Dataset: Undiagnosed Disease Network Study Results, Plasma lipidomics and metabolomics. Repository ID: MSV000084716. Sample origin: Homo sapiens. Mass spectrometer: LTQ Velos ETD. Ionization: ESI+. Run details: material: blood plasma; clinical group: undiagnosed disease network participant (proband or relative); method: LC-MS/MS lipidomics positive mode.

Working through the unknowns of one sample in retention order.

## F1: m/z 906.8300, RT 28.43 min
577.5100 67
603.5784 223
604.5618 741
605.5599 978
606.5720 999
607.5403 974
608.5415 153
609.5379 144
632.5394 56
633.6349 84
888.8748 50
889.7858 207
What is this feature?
Tentative composition C57H110NO6+. The selected precursor is its M+2 isotope peak.

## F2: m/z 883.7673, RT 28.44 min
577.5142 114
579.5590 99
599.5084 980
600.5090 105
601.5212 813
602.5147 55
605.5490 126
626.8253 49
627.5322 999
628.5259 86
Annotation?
The ion is C55H104NaO6+. This ion alone may not settle the call.

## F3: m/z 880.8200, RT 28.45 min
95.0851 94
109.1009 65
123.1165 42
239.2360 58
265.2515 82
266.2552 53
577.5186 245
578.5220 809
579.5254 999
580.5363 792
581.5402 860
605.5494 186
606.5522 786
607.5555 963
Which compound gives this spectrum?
The ion is C55H108NO6+. The selected precursor is its M+2 isotope peak.

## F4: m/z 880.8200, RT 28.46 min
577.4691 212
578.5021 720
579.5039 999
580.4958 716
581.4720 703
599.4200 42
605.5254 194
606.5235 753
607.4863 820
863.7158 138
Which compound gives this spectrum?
Tentative composition C55H108NO6+. The selected precursor is its M+2 isotope peak.

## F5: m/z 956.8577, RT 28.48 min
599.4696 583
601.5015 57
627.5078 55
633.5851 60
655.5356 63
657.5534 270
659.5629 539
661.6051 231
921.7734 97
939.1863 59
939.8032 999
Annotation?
The ion is C61H114NO6+. Much of the strong signal is not assigned to this ion.

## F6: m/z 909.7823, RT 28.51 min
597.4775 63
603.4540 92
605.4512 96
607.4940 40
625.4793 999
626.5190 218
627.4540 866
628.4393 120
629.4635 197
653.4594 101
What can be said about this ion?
The ion is C57H106NaO6+. This scan alone may not settle the call.

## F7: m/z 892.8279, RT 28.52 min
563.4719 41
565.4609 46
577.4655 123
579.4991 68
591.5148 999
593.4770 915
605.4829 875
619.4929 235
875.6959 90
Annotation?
Tentative composition C56H110NO6+. This scan alone may not settle the call. Much of the strong signal is not assigned to this ion.

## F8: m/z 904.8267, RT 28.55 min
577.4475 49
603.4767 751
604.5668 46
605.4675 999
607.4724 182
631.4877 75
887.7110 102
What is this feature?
Tentative composition C57H110NO6+. Much of the strong signal is not assigned to this ion.

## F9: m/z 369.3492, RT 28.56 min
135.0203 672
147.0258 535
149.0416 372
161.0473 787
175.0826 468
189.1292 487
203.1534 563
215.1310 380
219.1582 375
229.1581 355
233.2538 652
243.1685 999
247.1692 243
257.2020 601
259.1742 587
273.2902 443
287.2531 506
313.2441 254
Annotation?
The ion is C27H45+. This scan alone may not settle the call. Much of the strong signal is not assigned to this ion.

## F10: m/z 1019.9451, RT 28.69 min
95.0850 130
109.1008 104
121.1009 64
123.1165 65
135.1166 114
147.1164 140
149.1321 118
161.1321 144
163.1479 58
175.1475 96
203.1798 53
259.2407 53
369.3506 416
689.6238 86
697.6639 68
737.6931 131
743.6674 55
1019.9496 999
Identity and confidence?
Tentative composition C72H123O2+. This scan alone may not settle the call. (p = 0.73).
Peak formulas, by exact mass: 95.0850: C7H11+ | 109.1008: C8H13+ | 121.1009: C9H13+ | 123.1165: C9H15+ | 135.1166: C10H15+ | 147.1164: C11H15+ | 149.1321: C11H17+ | 161.1321: C12H17+ | 163.1479: C12H19+ | 175.1475: C13H19+ | 203.1798: C15H23+ | 259.2407: C19H31+ | 369.3506: C27H45+ | 689.6238: C48H81O2+ | 697.6639: C51H85+ | 737.6931: C54H89+ | 743.6674: C52H87O2+ | 1019.9496: precursor
Chance of each structure for C72H122O2 [M+H]+: 25% CC(C)CCCC(C)C1CCC2C3CC=C4CC(CCCCCCCCC=CCCCCCCCC(=O)OC5CCC6(C)C(=CCC7C6CCC6(C)C(C(C)CCCC(C)C)CCC76)C5)CCC4(C)C3CCC12C | 75% other

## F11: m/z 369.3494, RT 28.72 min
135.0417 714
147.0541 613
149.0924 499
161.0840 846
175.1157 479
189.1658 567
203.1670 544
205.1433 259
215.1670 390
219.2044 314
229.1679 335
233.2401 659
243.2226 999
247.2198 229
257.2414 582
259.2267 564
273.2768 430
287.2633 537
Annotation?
Tentative composition C27H45+. This scan alone may not settle the call. Much of the strong signal is not assigned to this ion.

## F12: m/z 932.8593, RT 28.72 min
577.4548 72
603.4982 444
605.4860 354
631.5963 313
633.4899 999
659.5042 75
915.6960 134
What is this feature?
Tentative composition C59H114NO6+. Much of the strong signal is not assigned to this ion.

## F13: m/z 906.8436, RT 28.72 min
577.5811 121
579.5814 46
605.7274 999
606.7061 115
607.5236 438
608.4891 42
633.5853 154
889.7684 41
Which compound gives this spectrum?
Tentative composition C57H112NO6+.

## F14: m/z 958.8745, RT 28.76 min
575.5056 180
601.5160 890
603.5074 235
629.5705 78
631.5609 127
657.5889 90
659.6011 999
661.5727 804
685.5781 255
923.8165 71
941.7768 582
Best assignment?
Tentative composition C61H116NO6+. This scan alone may not settle the call.

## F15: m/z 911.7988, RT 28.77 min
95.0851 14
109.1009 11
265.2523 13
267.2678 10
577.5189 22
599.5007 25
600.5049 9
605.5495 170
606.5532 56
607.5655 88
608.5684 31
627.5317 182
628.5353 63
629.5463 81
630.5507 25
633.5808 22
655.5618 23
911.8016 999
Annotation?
Likely formula C57H108O6 ([M+Na]+, ion C57H108NaO6+). Likely class: Glycerolipids. (p = 0.87).
Peak formulas, by exact mass: 95.0851: C7H11+ | 109.1009: C8H13+ | 265.2523: C18H33O+ | 267.2678: C18H35O+ | 577.5189: C37H69O4+ | 599.5007: C37H68NaO4+ | 605.5495: C39H73O4+ | 607.5655: C39H75O4+ | 627.5317: C39H72NaO4+ | 633.5808: C41H77O4+ | 655.5618: C41H76NaO4+ | 911.8016: precursor

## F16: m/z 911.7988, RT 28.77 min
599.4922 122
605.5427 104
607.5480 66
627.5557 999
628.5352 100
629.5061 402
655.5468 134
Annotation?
Likely formula C57H108O6 ([M+Na]+, ion C57H108NaO6+). Likely class: Glycerolipids. This scan alone may not settle the call. (p = 0.81).
Peak formulas, by exact mass: 627.5557: C38H75O6+

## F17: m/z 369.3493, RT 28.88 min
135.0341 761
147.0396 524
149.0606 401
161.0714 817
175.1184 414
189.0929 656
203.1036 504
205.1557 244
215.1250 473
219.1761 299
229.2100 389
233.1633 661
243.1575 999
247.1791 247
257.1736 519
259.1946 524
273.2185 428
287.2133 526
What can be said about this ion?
The ion is C27H45+. This scan alone may not settle the call. Much of the strong signal is not assigned to this ion.

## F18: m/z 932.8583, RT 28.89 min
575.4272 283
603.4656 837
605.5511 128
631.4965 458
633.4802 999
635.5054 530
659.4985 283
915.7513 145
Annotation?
Tentative composition C59H114NO6+. This scan alone may not settle the call. Much of the strong signal is not assigned to this ion.

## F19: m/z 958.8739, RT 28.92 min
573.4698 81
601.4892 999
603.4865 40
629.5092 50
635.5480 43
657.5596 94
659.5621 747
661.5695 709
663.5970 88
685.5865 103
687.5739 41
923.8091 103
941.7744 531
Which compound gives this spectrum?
Tentative composition C61H116NO6+. Much of the strong signal is not assigned to this ion.

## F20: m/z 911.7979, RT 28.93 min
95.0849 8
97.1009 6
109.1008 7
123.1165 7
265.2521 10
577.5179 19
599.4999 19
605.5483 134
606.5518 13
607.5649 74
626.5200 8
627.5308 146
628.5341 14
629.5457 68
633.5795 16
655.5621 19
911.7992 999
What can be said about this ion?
Likely formula C57H108O6 ([M+Na]+, ion C57H108NaO6+). Likely class: Glycerolipids. (p = 0.87).
Peak formulas, by exact mass: 95.0849: C7H11+ | 97.1009: C7H13+ | 109.1008: C8H13+ | 123.1165: C9H15+ | 265.2521: C18H33O+ | 577.5179: C37H69O4+ | 599.4999: C37H68NaO4+ | 607.5649: C39H75O4+ | 627.5308: C39H72NaO4+ | 629.5457: C39H74NaO4+ | 655.5621: C41H76NaO4+ | 911.7992: precursor

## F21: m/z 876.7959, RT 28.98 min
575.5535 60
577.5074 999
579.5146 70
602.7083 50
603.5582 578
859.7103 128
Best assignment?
Tentative composition C55H106NO6+. (p = 0.80).
Peak formulas, by exact mass: 577.5074: C36H67NO4+• | 603.5582: C39H73NO3+•

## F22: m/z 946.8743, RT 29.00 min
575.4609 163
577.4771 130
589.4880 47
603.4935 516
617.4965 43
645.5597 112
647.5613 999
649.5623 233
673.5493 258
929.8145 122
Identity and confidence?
Tentative composition C60H116NO6+.

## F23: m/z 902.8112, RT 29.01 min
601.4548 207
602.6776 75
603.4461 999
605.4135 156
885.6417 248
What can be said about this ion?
The ion is C57H108NO6+. This scan alone may not settle the call. Much of the strong signal is not assigned to this ion.

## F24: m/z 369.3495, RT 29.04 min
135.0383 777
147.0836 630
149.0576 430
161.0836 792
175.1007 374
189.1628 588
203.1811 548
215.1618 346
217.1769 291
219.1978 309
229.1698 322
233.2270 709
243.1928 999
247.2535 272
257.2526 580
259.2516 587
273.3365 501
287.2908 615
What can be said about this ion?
The ion is C27H45+. This scan alone may not settle the call. Much of the strong signal is not assigned to this ion.

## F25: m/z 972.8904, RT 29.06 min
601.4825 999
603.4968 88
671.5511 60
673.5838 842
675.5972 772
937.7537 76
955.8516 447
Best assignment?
The ion is C62H118NO6+. Much of the strong signal is not assigned to this ion.
